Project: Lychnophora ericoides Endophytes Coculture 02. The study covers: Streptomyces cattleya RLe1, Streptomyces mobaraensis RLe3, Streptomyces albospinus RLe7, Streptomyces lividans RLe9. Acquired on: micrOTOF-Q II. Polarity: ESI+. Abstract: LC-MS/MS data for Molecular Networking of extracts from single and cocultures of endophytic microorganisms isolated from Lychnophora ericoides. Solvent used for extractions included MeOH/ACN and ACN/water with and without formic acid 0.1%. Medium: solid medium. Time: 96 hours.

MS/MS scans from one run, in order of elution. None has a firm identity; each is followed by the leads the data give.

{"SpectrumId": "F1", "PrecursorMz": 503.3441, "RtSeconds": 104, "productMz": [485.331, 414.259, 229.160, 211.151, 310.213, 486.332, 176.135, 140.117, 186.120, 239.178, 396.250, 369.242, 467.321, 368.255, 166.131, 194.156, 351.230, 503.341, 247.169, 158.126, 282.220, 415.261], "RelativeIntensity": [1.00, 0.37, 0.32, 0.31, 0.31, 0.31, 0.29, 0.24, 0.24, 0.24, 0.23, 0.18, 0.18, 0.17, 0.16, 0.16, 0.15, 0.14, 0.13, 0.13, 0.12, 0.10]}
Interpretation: Precursor loses H2O to 485.331, 2 H2O to 467.321. Formula: undetermined. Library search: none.

{"SpectrumId": "F2", "PrecursorMz": 427.3052, "RtSeconds": 116, "productMz": [409.291, 427.301, 367.270, 410.292, 368.271, 212.181, 195.156, 269.189, 411.294, 237.175, 254.200, 167.163, 255.187], "RelativeIntensity": [1.00, 0.49, 0.28, 0.26, 0.06, 0.04, 0.04, 0.04, 0.03, 0.02, 0.01, 0.01, 0.01], "assignment": ["C20H37N6O3+ (loss of H2O)", "C20H39N6O4+ precursor", "C19H35N4O3+ (loss of CH4N2O)", "", "", "", "", "", "", "", "", "", ""]}
Interpretation: Likely leupeptin, CC(=O)NC(CC(C)C)C(=O)NC(CC(C)C)C(=O)NC(C=O)CCCNC(=N)N or a close isomer (C20H38N6O4, [M+H]+). Likely class: Carboxylic acids and derivatives. Confidence 0.86.
Structure candidates for C20H38N6O4 [M+H]+, most likely first: leupeptin, CC(=O)NC(CC(C)C)C(=O)NC(CC(C)C)C(=O)NC(C=O)CCCNC(=N)N: 86%; Acetyl-leucyl-isoleucyl-argininal, CCC(C)C(NC(=O)C(CC(C)C)NC(C)=O)C(=O)NC(C=O)CCCNC(=N)N: 4%; not listed: 10%

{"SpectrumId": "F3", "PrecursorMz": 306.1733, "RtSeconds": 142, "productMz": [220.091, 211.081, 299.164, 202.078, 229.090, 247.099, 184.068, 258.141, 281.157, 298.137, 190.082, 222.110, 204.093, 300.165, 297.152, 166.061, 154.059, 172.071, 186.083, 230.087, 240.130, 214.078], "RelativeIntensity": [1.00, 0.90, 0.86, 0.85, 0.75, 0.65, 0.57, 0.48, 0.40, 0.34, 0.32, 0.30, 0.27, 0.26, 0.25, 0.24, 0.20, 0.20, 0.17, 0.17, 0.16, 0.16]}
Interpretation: Precursor loses C3H9N to 247.099. Formula: undetermined. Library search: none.

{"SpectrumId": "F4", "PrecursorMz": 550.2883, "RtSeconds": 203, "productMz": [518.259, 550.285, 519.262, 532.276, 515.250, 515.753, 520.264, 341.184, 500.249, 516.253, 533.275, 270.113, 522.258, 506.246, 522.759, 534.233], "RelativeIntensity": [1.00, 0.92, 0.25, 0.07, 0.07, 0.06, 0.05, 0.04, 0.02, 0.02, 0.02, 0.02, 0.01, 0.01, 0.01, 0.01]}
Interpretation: Precursor loses CH4O to 518.259. Formula: undetermined. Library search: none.

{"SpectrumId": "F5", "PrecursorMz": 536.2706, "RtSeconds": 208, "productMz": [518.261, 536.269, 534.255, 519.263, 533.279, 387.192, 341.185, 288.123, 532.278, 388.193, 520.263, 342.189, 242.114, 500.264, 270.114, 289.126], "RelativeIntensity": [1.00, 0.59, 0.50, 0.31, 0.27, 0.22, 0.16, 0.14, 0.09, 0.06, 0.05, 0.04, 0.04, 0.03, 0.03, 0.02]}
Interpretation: Precursor loses H2O to 518.261. Ranked ion formulas (unconfirmed): C24H42NO12+ (score 0.72, explains 79%). Top candidate: [M+H]+ of C24H41NO12. Under C24H42NO12+: peaks explained: 518.261 C24H40NO11+, 288.123 C16H18NO4+. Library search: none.

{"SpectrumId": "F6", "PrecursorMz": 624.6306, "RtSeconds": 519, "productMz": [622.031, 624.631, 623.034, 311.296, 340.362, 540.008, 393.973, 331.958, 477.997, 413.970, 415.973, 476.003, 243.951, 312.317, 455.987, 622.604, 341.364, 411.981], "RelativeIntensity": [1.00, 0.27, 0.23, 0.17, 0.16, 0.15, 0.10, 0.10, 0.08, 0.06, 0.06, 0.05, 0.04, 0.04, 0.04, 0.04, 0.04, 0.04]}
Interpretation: Ion formula probably C40H82NO3+. Some main peaks are unassigned, so the spectrum may be mixed.

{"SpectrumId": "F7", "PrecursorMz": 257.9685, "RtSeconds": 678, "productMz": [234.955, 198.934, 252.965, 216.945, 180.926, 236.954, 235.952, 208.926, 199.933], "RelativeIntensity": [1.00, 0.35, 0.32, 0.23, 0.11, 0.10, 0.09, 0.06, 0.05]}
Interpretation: Reads as inorganic or metal-containing ion. Confidence 0.80.

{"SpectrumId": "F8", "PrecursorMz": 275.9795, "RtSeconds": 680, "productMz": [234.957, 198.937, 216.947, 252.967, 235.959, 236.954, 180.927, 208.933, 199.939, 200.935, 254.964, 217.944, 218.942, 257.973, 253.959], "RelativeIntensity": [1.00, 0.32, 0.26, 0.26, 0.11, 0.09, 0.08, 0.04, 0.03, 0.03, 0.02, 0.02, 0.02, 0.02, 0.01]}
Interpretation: Reads as inorganic or metal-containing ion. Confidence 0.80.

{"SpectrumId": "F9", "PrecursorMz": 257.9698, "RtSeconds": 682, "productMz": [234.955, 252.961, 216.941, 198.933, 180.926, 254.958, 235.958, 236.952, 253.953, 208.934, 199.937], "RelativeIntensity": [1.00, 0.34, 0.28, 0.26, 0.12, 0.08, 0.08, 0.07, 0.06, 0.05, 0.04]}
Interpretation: Reads as inorganic or metal-containing ion. Confidence 0.80.

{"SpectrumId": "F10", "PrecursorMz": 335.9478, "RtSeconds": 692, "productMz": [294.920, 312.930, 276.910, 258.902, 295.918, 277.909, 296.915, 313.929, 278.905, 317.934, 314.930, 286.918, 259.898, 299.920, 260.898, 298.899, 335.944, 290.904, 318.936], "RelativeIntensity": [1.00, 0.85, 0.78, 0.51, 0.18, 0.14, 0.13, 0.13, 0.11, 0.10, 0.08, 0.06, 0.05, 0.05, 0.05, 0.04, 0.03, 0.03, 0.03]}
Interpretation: Reads as inorganic or metal-containing ion. Confidence 0.80.
